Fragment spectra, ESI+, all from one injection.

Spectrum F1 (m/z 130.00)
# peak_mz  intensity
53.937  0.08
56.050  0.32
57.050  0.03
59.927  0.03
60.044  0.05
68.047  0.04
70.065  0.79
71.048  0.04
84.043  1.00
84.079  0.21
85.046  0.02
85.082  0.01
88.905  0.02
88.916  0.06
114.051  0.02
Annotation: Likely inorganic or metal-containing ion. This scan alone may not settle the call. Estimated probability 0.78. tR 80 s.

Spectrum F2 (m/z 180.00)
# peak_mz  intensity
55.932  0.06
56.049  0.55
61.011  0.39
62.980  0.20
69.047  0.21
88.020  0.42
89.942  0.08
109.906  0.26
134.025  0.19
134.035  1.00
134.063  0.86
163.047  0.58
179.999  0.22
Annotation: Likely inorganic or metal-containing ion. This scan alone may not settle the call. Estimated probability 0.78. tR 80 s.

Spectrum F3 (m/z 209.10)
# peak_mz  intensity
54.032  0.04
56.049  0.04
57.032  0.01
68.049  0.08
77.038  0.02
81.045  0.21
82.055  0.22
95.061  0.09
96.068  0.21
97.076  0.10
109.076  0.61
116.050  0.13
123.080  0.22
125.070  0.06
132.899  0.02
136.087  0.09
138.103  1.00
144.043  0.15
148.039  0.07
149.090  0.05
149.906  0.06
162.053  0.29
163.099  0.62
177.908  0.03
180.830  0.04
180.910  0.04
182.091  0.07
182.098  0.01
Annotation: Likely inorganic or metal-containing ion. This scan alone may not settle the call. Estimated probability 0.78. The spectrum may be mixed. tR 80 s.

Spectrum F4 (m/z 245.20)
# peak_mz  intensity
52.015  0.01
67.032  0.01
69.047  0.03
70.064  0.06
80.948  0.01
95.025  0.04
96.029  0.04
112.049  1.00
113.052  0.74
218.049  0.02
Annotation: Likely inorganic or metal-containing ion. This scan alone may not settle the call. Estimated probability 0.78. tR 80 s.

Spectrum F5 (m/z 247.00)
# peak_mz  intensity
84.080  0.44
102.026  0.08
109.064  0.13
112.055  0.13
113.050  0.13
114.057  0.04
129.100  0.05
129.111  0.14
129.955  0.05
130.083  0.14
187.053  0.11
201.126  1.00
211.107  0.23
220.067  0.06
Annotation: Likely inorganic or metal-containing ion. This scan alone may not settle the call. Estimated probability 0.78. tR 80 s.

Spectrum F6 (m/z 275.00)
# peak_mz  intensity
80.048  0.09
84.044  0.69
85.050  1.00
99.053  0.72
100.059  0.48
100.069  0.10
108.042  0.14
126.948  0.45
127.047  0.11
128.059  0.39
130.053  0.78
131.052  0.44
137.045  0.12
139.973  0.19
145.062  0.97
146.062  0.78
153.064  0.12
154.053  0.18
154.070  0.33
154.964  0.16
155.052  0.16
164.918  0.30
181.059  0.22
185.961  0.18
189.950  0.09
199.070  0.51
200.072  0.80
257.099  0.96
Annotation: Likely inorganic or metal-containing ion. This scan alone may not settle the call. Estimated probability 0.78. tR 80 s.

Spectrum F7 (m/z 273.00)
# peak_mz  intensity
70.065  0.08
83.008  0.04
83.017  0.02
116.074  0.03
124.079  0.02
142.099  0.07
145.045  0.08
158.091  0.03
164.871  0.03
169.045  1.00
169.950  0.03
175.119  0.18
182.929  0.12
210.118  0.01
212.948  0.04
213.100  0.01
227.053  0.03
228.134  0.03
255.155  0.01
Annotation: Likely inorganic or metal-containing ion. This scan alone may not settle the call. Estimated probability 0.78. tR 80 s.

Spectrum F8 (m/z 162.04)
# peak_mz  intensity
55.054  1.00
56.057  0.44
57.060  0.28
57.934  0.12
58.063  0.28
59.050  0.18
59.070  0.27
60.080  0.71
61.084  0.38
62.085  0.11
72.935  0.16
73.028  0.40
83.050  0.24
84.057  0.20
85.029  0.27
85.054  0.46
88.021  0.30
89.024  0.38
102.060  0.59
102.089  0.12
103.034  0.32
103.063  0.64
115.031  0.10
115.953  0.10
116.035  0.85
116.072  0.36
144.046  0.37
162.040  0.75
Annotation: Fragments with one fitting formula: 116.035 C4H6NO3+, 85.029 C4H5O2+, 83.050 C5H7O+, 73.028 C3H5O2+, 59.050 C3H7O+. The spectrum may be mixed. tR 81 s.

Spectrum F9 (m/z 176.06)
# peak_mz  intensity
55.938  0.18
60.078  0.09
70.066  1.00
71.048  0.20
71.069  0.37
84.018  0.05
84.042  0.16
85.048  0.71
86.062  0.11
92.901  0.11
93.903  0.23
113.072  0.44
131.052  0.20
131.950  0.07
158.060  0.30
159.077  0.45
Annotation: Likely inorganic or metal-containing ion. This scan alone may not settle the call. Estimated probability 0.78. tR 81 s.

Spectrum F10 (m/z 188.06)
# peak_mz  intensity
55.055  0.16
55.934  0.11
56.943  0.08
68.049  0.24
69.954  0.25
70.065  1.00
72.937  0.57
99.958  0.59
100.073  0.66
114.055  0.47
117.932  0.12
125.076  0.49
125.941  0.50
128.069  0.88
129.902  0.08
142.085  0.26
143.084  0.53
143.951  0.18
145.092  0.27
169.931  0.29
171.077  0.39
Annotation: Likely inorganic or metal-containing ion. This scan alone may not settle the call. Estimated probability 0.78. The spectrum may be mixed. tR 81 s.

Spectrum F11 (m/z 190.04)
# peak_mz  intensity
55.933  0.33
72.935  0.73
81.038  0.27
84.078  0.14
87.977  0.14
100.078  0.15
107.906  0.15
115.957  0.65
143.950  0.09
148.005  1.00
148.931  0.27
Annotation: Likely inorganic or metal-containing ion. This scan alone may not settle the call. Estimated probability 0.78. tR 81 s.

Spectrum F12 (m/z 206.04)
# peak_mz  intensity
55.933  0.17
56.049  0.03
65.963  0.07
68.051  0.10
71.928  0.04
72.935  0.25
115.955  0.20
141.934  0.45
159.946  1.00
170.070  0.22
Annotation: Likely inorganic or metal-containing ion. Estimated probability 0.80. tR 81 s.

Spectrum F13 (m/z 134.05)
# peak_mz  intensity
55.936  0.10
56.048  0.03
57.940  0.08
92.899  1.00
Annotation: Likely inorganic or metal-containing ion. This scan alone may not settle the call. Estimated probability 0.78. The spectrum may be mixed. tR 81 s.

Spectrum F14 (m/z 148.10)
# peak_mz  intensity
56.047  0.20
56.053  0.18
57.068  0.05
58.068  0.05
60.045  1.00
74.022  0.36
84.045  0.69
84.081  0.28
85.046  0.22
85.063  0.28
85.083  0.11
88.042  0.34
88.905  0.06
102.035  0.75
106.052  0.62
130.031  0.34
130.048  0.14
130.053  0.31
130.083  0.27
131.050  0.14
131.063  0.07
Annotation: Likely inorganic or metal-containing ion. This scan alone may not settle the call. Estimated probability 0.78. The spectrum may be mixed. tR 81 s.

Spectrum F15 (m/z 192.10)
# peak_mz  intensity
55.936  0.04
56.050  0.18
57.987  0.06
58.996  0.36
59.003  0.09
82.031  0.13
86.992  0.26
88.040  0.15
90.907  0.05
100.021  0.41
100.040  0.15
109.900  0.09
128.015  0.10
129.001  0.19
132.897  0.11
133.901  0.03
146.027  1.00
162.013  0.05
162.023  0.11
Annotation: Likely inorganic or metal-containing ion. This scan alone may not settle the call. Estimated probability 0.78. tR 81 s.

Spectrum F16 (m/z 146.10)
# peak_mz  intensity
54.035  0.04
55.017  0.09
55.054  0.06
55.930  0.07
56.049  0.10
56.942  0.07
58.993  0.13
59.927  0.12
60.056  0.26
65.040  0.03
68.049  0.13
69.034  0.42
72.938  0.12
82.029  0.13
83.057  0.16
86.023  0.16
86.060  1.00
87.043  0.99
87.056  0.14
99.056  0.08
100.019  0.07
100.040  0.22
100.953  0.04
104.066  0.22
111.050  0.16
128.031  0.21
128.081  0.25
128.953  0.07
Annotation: Likely inorganic or metal-containing ion. This scan alone may not settle the call. Estimated probability 0.78. tR 81 s.

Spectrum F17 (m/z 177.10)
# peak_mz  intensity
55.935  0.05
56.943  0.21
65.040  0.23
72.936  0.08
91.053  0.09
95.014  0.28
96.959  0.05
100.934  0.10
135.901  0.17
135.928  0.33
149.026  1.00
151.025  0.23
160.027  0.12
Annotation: Likely inorganic or metal-containing ion. This scan alone may not settle the call. Estimated probability 0.78. tR 82 s.

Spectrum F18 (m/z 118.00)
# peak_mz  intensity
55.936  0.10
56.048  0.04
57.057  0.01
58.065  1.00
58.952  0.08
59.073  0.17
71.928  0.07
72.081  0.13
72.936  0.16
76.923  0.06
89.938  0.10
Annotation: Likely inorganic or metal-containing ion. Estimated probability 0.80. tR 82 s.

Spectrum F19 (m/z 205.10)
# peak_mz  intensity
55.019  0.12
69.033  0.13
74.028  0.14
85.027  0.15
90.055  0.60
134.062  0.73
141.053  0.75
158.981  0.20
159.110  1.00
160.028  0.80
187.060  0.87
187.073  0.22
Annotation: Likely inorganic or metal-containing ion. This scan alone may not settle the call. Estimated probability 0.78. tR 82 s.

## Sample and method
Organism or sample type: Mus musculus
Mass spectrometer: ABI Sciex 5600 TripleTOF
Study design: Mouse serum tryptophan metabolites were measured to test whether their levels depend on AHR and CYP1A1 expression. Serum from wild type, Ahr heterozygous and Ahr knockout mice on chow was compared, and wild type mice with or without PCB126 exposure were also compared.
Genotype: Ahr heterozygous (Ahr+/-)
Treatment: none (chow diet)
Material: serum
Run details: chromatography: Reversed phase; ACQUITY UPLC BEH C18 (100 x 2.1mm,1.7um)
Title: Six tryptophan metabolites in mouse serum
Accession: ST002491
